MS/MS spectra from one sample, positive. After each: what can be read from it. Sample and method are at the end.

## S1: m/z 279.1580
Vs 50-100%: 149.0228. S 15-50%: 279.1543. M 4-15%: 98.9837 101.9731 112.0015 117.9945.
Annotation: Not annotated. Eluted at 0.2 min.

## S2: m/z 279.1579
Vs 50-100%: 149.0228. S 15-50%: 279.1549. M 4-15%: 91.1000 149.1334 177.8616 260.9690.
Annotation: No confident match or formula. Eluted at 2.3 min.

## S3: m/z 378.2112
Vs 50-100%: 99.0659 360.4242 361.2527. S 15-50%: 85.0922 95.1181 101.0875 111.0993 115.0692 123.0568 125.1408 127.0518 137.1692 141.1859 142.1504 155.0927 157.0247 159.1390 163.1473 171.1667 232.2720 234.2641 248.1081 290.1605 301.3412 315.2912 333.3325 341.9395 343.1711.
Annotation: Low-mass fragments fit 163.1473 C12H19+, 99.0659 C3H7N4+. Eluted at 2.5 min.

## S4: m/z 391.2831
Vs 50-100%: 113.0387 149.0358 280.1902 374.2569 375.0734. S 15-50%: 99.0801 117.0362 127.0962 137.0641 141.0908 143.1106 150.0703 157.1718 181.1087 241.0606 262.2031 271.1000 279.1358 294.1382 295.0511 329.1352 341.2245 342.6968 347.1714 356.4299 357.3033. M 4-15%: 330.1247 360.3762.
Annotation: Low-mass fragments fit 141.0908 C8H13O2+, 113.0387 C9H5+, 99.0801 C6H11O+. Eluted at 2.5 min.

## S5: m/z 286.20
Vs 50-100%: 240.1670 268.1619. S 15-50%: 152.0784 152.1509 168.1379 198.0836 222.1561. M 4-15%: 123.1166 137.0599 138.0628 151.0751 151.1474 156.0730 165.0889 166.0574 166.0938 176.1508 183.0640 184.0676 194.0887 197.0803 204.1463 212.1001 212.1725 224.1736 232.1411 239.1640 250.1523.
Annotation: Low-mass fragments fit 168.1379 C10H18NO+, 151.1474 C11H19+, 123.1166 C9H15+. Eluted at 2.8 min.

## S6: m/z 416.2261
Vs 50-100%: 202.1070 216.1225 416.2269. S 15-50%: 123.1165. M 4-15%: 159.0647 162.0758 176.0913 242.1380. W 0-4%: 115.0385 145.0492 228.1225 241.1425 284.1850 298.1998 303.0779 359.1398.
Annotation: Low-mass fragments fit 123.1165 C9H15+. Eluted at 2.8 min.

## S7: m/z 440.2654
Vs 50-100%: 180.9798. S 15-50%: 99.0072 198.9903. M 4-15%: 101.0233 117.0168. W 0-4%: 112.1217 121.9536 125.0958 166.8788 217.8773 254.1555 288.1471 316.8613 347.2609 365.2934.
Annotation: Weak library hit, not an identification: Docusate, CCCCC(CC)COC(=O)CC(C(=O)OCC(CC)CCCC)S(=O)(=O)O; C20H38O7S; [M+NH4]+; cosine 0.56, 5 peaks. Low-mass fragments fit 101.0233 C4H5O3+, 99.0072 C4H3O3+. Eluted at 2.9 min.

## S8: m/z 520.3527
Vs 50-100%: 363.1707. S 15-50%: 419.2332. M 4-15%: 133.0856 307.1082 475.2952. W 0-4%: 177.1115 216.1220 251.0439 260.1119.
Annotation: Low-mass fragments fit 133.0856 C6H13O3+. Eluted at 2.9 min.

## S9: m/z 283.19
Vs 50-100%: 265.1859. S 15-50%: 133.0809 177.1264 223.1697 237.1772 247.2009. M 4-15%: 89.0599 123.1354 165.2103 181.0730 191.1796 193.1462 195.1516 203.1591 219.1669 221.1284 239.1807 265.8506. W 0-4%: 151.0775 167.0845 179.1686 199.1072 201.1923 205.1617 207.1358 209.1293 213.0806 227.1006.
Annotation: Low-mass fragments fit 89.0599 C4H9O2+. Eluted at 3.0 min.

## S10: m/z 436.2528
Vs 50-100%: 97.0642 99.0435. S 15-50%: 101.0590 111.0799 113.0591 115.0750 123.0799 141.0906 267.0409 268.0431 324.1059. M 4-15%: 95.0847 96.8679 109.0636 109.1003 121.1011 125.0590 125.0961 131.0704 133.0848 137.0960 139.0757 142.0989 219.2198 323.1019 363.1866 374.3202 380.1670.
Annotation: Low-mass fragments fit 141.0906 C8H13O2+, 137.0960 C9H13O+, 131.0704 C6H11O3+, 125.0961 C8H13O+, 123.0799 C8H11O+, 121.1011 C9H13+, 115.0750 C6H11O2+, 113.0591 C6H9O2+, 111.0799 C7H11O+, 109.1003 C8H13+, 99.0435 C5H7O2+, 97.0642 C6H9O+, 95.0847 C7H11+. Eluted at 3.1 min.

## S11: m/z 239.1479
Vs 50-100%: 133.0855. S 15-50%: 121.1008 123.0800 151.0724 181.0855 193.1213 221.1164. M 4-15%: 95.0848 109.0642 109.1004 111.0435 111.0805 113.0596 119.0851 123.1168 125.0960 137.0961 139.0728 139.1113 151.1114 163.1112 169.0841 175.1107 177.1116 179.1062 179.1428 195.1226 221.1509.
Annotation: Low-mass fragments fit 151.1114 C10H15O+, 137.0961 C9H13O+, 133.0855 C6H13O3+, 125.0960 C8H13O+, 123.1168 C9H15+, 123.0800 C8H11O+, 121.1008 C9H13+, 119.0851 C9H11+, 111.0805 C7H11O+. Commonly read as 133.0855 (polyethylene glycol unit), though other structures fit. Eluted at 3.4 min.

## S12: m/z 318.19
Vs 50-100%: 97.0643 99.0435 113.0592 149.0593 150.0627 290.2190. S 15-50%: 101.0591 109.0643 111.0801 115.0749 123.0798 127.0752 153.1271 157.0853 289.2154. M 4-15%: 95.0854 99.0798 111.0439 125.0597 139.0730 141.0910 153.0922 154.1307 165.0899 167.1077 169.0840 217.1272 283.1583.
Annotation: Low-mass fragments fit 157.0853 C8H13O3+, 153.1271 C10H17O+, 141.0910 C8H13O2+, 127.0752 C7H11O2+, 125.0597 C7H9O2+, 123.0798 C8H11O+, 115.0749 C6H11O2+, 113.0592 C6H9O2+, 111.0801 C7H11O+, 111.0439 C6H7O2+, 109.0643 C7H9O+, 99.0435 C5H7O2+, 97.0643 C6H9O+, 95.0854 C7H11+. Eluted at 3.4 min.

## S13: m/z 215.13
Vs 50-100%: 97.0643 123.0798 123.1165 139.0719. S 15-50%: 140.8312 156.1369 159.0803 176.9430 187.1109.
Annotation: Low-mass fragments fit 123.1165 C9H15+. Eluted at 3.4 min.

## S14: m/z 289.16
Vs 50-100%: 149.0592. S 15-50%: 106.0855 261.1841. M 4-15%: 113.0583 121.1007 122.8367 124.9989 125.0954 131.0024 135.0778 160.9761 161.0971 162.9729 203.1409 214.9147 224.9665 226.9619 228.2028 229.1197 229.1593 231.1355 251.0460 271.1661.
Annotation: Low-mass fragments fit 125.0954 C8H13O+, 121.1007 C9H13+, 106.0855 C4H12NO2+. Eluted at 3.4 min.

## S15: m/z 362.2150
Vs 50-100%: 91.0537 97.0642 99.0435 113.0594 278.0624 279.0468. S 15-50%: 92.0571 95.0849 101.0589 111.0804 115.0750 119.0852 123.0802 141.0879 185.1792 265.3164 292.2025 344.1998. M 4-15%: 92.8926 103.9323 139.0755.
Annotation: Low-mass fragments fit 139.0755 C8H11O2+, 123.0802 C8H11O+, 119.0852 C9H11+, 115.0750 C6H11O2+, 113.0594 C6H9O2+, 111.0804 C7H11O+, 99.0435 C5H7O2+, 95.0849 C7H11+, 91.0537 C7H7+. Commonly read as 91.0537 (benzyl or tropylium), though other structures fit. Eluted at 3.4 min.

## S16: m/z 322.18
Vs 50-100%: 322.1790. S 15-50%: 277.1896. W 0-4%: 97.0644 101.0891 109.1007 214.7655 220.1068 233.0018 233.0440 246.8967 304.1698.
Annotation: Low-mass fragments fit 109.1007 C8H13+, 97.0644 C6H9O+. Eluted at 3.4 min.

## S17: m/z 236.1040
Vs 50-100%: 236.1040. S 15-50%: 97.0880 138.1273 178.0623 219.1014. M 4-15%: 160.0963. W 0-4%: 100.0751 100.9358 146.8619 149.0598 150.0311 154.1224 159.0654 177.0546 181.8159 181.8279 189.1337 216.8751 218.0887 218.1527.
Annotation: Low-mass fragments fit 160.0963 C7H14NO3+, 138.1273 C9H16N+. Eluted at 3.4 min.

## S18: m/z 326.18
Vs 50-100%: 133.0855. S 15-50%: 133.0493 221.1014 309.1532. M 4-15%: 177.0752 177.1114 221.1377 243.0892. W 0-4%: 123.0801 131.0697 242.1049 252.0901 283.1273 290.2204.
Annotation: Low-mass fragments fit 133.0855 C6H13O3+. Commonly read as 133.0855 (polyethylene glycol unit), though other structures fit. Eluted at 3.5 min.

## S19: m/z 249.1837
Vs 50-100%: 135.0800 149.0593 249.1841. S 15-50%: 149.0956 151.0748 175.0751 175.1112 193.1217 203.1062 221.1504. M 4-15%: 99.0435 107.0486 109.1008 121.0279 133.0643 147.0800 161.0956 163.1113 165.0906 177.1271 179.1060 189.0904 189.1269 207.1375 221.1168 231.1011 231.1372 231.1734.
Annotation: Low-mass fragments fit 163.1113 C11H15O+, 149.0956 C10H13O+, 135.0800 C9H11O+, 109.1008 C8H13+, 107.0486 C7H7O+. Eluted at 3.6 min.

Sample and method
Source: Homo sapiens
MS platform: LTQ Orbitrap Velos
Extract: MPLEx chloroform phase (lipids)
Method: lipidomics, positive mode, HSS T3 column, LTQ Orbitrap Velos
Time: 12 h
Material: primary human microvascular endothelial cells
Treatment: mock infection
Dataset: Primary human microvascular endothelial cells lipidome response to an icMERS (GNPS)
Tags: omics, lipidomics, MERS-CoV
